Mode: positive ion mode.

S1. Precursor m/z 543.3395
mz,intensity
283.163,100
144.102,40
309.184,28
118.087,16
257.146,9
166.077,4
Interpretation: By mass alone: 118.087 C5H12NO2+. Tentative formulas, best first: C31H47N2O6+ (score 0.13, explains 100%). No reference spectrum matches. RT = 260 s

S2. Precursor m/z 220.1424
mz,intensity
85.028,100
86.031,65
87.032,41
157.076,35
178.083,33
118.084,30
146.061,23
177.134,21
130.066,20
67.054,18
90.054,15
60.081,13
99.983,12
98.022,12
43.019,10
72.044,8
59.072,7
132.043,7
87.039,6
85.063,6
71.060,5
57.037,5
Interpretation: By mass alone: 72.044 C3H6NO+, 71.060 C3H7N2+, 60.081 C3H10N+, 43.019 C2H3O+. No confident formula. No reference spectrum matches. RT = 266 s

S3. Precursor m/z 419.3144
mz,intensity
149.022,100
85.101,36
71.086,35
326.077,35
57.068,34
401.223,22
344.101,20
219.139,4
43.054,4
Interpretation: Ion C26H43O4+, likely [M+H]+ of C26H42O4; structure open. Likely class: Benzene and substituted derivatives. RT = 264 s.
Peak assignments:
  57.068 C4H9+
  71.086 C5H11+
  85.101 C6H13+
  149.022 C8H5O3+
  219.139 C14H19O2+
Candidates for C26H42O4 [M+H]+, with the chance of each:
  30% Diisononyl phthalate, CC(C)CCCCCCOC(=O)c1ccccc1C(=O)OCCCCCCC(C)C
  5% Bis(3,5,5-trimethylhexyl) phthalate, CC(CCOC(=O)c1ccccc1C(=O)OCCC(C)CC(C)(C)C)CC(C)(C)C
  3% bis(2,4-dimethylheptyl) benzene-1,2-dicarboxylate, CCCC(C)CC(C)COC(=O)c1ccccc1C(=O)OCC(C)CC(C)CCC
  62% other

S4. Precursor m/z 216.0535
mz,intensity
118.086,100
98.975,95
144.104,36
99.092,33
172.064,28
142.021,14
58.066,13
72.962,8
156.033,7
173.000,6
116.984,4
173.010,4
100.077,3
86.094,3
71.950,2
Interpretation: Mass differences fit CO2 to 172.064. By mass alone: 118.086 C5H12NO2+, 99.092 C5H11N2+, 58.066 C3H8N+. No confident formula. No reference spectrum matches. RT = 259 s

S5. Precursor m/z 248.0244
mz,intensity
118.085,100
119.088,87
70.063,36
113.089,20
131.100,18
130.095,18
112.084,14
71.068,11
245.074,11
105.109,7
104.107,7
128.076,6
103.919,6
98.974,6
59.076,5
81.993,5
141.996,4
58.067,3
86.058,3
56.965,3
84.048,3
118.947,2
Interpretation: No confident formula. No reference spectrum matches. RT = 267 s

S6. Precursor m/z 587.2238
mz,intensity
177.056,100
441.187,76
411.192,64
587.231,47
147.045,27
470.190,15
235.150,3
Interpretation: Mass differences fit C6H8O6 to 411.192. Tentative formulas, best first: C34H35O9+ (score 0.26, explains 95%). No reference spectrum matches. RT = 260 s

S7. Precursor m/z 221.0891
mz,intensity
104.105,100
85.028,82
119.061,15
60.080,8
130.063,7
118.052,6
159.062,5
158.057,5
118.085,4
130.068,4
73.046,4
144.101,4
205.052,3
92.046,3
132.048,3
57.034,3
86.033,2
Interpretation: By mass alone: 60.080 C3H10N+. No confident formula. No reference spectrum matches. RT = 266 s

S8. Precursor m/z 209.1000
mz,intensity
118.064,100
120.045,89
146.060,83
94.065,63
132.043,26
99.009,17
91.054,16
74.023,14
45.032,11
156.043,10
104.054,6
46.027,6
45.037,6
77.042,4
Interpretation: By mass alone: 74.023 C2H4NO2+, 45.032 C2H5O+. Tentative formulas, best first: C9H13N4O2+ (score 0.18, explains 84%). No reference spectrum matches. RT = 262 s

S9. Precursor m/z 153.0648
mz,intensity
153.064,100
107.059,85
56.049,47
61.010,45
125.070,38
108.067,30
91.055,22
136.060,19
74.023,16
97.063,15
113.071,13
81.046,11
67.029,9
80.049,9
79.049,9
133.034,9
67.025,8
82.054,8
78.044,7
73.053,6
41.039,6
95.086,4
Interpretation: Ion C7H9N2O2+, likely [M+H]+ of C7H8N2O2; structure open. RT = 265 s.
Peak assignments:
  41.039 C3H5+
  56.049 C3H6N+ (loss of C4H3NO2)
  67.029 C3H3N2+ (loss of C4H6O2)
  74.023 C2H4NO2+ (loss of C5H5N)
  80.049 C5H6N+ (loss of C2H3NO2)
  81.046 C4H5N2+ (loss of C3H4O2)
  97.063 C6H9O+ (loss of CN2O)
  107.059 C6H7N2+ (loss of CH2O2)
  125.070 C6H9N2O+ (loss of CO)
  153.064 C7H9N2O2+ (precursor)

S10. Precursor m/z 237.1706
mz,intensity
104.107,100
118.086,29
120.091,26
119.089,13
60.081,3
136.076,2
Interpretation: By mass alone: 104.107 C5H14NO+. Often a marker: 104.107 (choline); isomers are possible. No confident formula. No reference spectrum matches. RT = 260 s

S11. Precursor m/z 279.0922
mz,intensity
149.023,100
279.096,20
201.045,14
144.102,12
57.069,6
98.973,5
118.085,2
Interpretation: Composition C18H16OP+; not identified further. Much of the strong signal is not assigned to this ion. RT = 263 s

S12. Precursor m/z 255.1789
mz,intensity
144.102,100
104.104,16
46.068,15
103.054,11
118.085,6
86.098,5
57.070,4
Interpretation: By mass alone: 118.085 C5H12NO2+. Tentative formulas, best first: C12H23N4O2+ (score 0.37, explains 78%). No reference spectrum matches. RT = 263 s

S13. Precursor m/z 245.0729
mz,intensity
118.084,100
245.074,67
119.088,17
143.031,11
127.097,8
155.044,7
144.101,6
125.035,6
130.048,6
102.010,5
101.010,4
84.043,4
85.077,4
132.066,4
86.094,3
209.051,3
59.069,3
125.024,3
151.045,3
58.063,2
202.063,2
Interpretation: Composition C7H14N2NaO6+; not identified further. Another ion of the same compound would help confirm this. RT = 267 s

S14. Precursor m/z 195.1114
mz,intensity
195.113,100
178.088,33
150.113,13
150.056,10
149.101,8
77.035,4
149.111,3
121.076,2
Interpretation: Composition C10H15N2O2+; not identified further. Another ion of the same compound would help confirm this. RT = 264 s

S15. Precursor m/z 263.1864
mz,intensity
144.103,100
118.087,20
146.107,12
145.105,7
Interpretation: No confident formula. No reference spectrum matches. RT = 259 s

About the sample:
Preparation in this study: UPLC-QTOF-MS of vinegar, positive mode.
Study design: Metabolites in vinegar were profiled by UPLC-QTOF-MS.
This injection: method: positive mode UPLC-QTOF; run type: pooled QC
Project: Analysis of metabolites in vinegar using UPLC-Qtof-MS
Keywords: vinegar
